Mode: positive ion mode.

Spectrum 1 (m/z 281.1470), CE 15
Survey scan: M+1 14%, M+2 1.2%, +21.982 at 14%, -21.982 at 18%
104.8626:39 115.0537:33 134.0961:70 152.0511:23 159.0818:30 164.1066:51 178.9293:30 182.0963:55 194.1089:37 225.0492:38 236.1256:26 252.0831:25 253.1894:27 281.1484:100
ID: Best ion formula, uncertain: C12H22N2NaO4+. Another ion of the same compound would help confirm this. Some main peaks are unassigned, so the spectrum may be mixed. It comes off at 3.6 min.

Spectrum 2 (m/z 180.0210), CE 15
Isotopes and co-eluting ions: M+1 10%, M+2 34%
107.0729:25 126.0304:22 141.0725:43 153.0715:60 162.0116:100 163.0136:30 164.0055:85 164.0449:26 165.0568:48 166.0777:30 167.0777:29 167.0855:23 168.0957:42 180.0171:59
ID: Precursor loses H2O to 162.0116. Formula: undetermined. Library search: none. It comes off at 4.4 min.

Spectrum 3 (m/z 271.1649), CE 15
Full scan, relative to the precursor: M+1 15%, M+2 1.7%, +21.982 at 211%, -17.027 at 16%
125.0969:12[C8H13O+ (C5H10N2O3 lost)] 129.0670:17[C5H9N2O2+ (C8H14O2 lost)] 130.0503:100[C5H8NO3+ (C8H15NO lost)] 130.0620:23 130.0654:52[C9H8N+ (C4H15NO4 lost)] 131.0715:8 143.1680:8 147.0770:18[C5H11N2O3+ (C8H12O lost)] 172.9880:7 192.9932:9 228.1054:7 229.1974:6 231.0924:7 263.8359:9
ID: Likely formula C13H22N2O4 ([M+H]+, ion C13H23N2O4+). A better scan would help confirm this. (p = 0.78). It comes off at 4.4 min.

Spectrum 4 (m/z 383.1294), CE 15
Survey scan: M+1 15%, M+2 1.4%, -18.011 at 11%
117.9580:9 121.0654:14[C8H9O+] 150.0907:21 150.0956:12 193.0734:19 207.0984:100[C10H16NaO3+ (C6H8O6 lost)] 208.1052:13 209.1151:42[C10H18NaO3+ (C6H6O6 lost)] 209.1535:8[C13H21O2+ (C3H3NaO7 lost)] 211.1296:14[C10H20NaO3+ (C6H4O6 lost)] 225.0719:9[C9H14NaO5+ (C7H10O4 lost)] 289.8360:10 343.0438:9 383.1285:47[C16H24NaO9+ precursor]
ID: Likely formula C16H24O9 ([M+Na]+, ion C16H24NaO9+). A better scan would help confirm this. (p = 0.71). It comes off at 3.9 min.

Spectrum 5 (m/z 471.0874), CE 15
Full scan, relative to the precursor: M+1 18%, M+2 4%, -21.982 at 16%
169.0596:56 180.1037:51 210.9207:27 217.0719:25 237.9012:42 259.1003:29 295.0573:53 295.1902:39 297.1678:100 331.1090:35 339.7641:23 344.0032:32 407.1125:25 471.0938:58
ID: Best ion formula, uncertain: C21H20NaO11+. Another ion of the same compound would help confirm this. Some main peaks are unassigned, so the spectrum may be mixed. It comes off at 4.1 min.

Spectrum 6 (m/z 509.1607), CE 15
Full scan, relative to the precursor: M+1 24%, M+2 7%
149.0625:1 225.0477:2 227.0633:2 258.0179:1 276.2931:1 318.1082:4 332.1171:1 333.1306:100[C16H22NaO6+ (C6H8O6 lost)] 334.1329:21 335.0197:1 335.1360:3 351.8596:1 505.9934:1 509.1616:3[C22H30NaO12+ precursor]
ID: Best ion formula, uncertain: C22H30NaO12+. (p = 0.85). It comes off at 4.2 min.

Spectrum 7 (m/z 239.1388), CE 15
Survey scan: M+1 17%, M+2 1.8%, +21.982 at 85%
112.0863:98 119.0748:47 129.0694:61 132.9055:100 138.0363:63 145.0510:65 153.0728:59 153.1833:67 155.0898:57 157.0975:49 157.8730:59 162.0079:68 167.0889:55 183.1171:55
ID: Composition C12H19N2O3+; not identified further. A better scan would help confirm this. Some main peaks are unassigned, so the spectrum may be mixed. It comes off at 4.4 min.

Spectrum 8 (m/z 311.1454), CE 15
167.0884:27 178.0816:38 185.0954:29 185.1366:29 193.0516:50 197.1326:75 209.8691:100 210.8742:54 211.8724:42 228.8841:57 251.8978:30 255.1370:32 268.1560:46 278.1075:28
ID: Formula: undetermined. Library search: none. It comes off at 4.2 min.

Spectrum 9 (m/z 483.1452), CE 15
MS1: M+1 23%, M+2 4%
247.1480:1 263.1245:1 289.1050:5 307.1148:100[C14H20NaO6+ (C6H8O6 lost)] 308.1183:13 309.1189:3 483.1465:2[C20H28NaO12+ precursor]
ID: Best ion formula, uncertain: C20H28NaO12+. (p = 0.76). It comes off at 3.8 min.

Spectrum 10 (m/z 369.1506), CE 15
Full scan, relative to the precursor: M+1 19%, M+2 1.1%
107.0868:48[C8H11+] 128.1492:16 136.1181:12 149.1123:10 162.9997:12[C6H4NaO4+] 181.0144:15[C8H5O5+ (C8H21NaO3 lost)] 193.1216:33 194.1259:22 197.0542:12 199.0219:26[C6H8NaO6+ (C10H18O2 lost)] 217.0325:100[C6H10NaO7+ (C10H16O lost)] 245.7297:12 310.0710:12 369.1539:38[C16H26NaO8+ precursor]
ID: Best ion formula, uncertain: C16H26NaO8+. A better scan would help confirm this. (p = 0.86). It comes off at 4.1 min.

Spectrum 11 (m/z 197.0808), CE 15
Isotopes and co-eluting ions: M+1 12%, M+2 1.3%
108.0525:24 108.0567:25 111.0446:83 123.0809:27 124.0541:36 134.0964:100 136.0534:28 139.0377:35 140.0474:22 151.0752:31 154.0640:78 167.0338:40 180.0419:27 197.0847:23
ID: Composition C10H13O4+; not identified further. It comes off at 4.2 min.

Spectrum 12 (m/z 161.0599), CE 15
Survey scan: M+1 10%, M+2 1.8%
116.0206:27 117.0707:42[C9H9+ (CO2 lost)] 119.0843:38 121.0614:25 123.9270:42 133.0657:100[C9H9O+ (CO lost)]
ID: Best ion formula, uncertain: C10H9O2+. (p = 0.73). It comes off at 4.3 min.
Possible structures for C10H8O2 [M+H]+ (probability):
- 10,12-dioxatetracyclo[6.3.1.02,7.09,11]dodeca-2,4,6-triene, c1ccc2c(c1)C1OC2C2OC12, p=0.05
- 6-[(E)-pent-3-en-1-ynyl]pyran-2-one, CC=CC#Cc1cccc(=O)o1, p=0.04
- 6-ethenyl-3H-1-benzofuran-2-one, C=Cc1ccc2c(c1)OC(=O)C2, p=0.03
- something else, p=0.88

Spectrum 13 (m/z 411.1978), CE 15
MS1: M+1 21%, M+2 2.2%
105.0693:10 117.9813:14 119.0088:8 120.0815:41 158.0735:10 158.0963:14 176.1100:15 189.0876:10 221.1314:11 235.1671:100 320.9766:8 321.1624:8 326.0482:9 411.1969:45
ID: Precursor loses C6H8O6 to 235.1671. Fragments with one fitting formula: 120.0815 C8H10N+. Formula: undetermined. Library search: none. It comes off at 3.6 min.

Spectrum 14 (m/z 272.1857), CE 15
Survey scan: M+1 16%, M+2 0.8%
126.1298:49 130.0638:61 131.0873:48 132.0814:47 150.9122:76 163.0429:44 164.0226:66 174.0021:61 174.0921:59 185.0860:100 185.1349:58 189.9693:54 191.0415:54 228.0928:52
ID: Formula: undetermined. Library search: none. It comes off at 3.8 min.

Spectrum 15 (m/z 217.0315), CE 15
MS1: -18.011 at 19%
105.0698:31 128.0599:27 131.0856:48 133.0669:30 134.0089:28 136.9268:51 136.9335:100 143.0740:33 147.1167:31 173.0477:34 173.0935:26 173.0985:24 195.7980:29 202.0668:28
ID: Best ion formula, uncertain: C6H10NaO7+. Possibly formed in the source. Some main peaks are unassigned, so the spectrum may be mixed. It comes off at 4.1 min.

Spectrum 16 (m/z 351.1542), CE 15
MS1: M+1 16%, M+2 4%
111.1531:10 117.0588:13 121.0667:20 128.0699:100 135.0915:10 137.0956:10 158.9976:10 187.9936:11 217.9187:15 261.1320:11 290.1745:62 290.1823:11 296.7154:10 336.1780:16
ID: Best ion formula, uncertain: C17H23N2O6+. A better scan would help confirm this. Some main peaks are unassigned, so the spectrum may be mixed. It comes off at 3.7 min.

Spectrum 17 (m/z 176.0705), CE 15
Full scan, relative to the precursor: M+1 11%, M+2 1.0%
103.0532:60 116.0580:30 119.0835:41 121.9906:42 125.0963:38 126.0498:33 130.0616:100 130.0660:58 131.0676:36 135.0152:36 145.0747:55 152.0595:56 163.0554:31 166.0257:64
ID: Likely formula C10H9NO2 ([M+H]+, ion C10H10NO2+). Some main peaks are unassigned, so the spectrum may be mixed. It comes off at 4.5 min.

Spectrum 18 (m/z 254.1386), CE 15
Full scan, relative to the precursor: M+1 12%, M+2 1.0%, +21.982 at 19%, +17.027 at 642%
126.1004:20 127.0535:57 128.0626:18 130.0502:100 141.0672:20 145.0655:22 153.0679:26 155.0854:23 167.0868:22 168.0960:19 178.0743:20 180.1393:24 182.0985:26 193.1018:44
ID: Composition C13H20NO4+; not identified further. Another ion of the same compound would help confirm this. It comes off at 4.5 min.

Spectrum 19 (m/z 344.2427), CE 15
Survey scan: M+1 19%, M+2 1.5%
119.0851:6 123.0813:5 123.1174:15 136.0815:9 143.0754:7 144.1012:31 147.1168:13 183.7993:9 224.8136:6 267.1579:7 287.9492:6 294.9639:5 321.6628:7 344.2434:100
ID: Best ion formula, uncertain: C18H34NO5+. It comes off at 3.8 min.

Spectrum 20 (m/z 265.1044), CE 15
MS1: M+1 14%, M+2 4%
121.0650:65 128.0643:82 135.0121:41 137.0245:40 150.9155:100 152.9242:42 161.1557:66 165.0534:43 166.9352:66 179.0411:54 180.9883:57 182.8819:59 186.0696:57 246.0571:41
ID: Best ion formula, uncertain: C14H17O5+. Another ion of the same compound would help confirm this. Some main peaks are unassigned, so the spectrum may be mixed. It comes off at 4.0 min.

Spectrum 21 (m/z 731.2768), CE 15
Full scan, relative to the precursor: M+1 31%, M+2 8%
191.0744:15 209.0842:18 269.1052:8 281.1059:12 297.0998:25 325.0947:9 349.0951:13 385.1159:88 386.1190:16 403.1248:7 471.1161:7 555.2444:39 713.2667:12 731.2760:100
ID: Precursor loses H2O to 713.2667, C6H8O6 to 555.2444. Tentative formulas, best first: C34H43N4O14+ 0.15. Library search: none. It comes off at 4.5 min.

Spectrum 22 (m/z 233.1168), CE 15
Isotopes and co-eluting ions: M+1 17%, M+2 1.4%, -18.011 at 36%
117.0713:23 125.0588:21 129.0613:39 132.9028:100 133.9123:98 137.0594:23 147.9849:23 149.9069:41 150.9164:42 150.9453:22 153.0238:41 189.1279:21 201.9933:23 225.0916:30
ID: Best ion formula, uncertain: C14H17O3+. A better scan would help confirm this. Some main peaks are unassigned, so the spectrum may be mixed. It comes off at 4.0 min.

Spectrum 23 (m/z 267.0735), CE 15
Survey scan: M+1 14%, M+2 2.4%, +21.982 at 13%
108.9972:16 115.0527:22 124.0000:12[C3H3NNaO3+ (C10H9N lost)] 133.1012:12 136.9277:13 150.9185:13 151.0418:12 161.0968:13 165.0567:16 170.0591:100 172.0589:16 197.0724:13[C12H9N2O+ (CH3NaO2 lost)] 198.0863:14 225.0393:14
ID: Best ion formula, uncertain: C13H12N2NaO3+. A better scan would help confirm this. (p = 0.76). It comes off at 3.7 min.
Possible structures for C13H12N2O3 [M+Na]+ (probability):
- 2-[3-(1H-indol-2-yl)prop-2-enoylamino]acetic acid, O=C(O)CNC(=O)C=Cc1cc2ccccc2[nH]1, p=0.11
- Indolyl-3-acryloylglycine, O=C(O)CNC(=O)C=Cc1c[nH]c2ccccc12, p=0.04
- something else, p=0.85

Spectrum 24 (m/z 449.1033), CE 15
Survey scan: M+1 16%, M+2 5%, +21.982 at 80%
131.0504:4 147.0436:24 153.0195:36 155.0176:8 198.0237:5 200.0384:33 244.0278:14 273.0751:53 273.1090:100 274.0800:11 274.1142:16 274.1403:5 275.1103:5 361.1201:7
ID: Best ion formula, uncertain: C21H21O11+. A better scan would help confirm this. It comes off at 3.9 min.

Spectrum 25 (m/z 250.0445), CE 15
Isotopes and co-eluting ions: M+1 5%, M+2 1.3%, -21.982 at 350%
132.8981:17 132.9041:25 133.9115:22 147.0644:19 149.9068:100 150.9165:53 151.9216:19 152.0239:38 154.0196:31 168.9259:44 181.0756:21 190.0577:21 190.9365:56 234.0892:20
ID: Formula: undetermined. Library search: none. It comes off at 4.0 min.

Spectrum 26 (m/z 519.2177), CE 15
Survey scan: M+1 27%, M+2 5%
199.0166:3 199.0219:9[C6H8NaO6+] 199.0704:4 263.8040:3 322.1538:2 343.1881:100[C19H28NaO4+ (C6H8O6 lost)] 343.3857:3 344.1928:21 347.0933:2 374.2058:2 409.9249:3 420.0738:3 494.2299:3 519.2174:37[C25H36NaO10+ precursor]
ID: Likely formula C25H36O10 ([M+Na]+, ion C25H36NaO10+). (p = 0.86). It comes off at 4.4 min.

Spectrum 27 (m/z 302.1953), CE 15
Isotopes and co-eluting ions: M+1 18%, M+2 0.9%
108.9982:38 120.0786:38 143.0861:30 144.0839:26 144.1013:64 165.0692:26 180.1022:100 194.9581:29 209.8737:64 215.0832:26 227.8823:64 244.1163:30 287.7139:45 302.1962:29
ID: Best ion formula, uncertain: C15H28NO5+. The call may need more than this one scan. Some main peaks are unassigned, so the spectrum may be mixed. It comes off at 3.9 min.

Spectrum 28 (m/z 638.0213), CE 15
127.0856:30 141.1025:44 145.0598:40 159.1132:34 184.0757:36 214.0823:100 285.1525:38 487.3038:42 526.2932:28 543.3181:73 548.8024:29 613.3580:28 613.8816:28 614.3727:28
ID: Fragments with one fitting formula: 145.0598 C5H9N2O3+. Formula: undetermined. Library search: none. The spectrum may be mixed. It comes off at 4.1 min.

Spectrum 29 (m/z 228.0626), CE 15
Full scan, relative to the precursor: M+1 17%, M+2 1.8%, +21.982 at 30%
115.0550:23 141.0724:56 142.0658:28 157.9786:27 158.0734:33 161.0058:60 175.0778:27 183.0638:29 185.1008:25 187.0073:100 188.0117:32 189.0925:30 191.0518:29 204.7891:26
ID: Fragments with one fitting formula: 142.0658 C10H8N+, 115.0550 C9H7+. Formula: undetermined. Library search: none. It comes off at 3.9 min.

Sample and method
MS platform: Waters SYNAPT G2-S
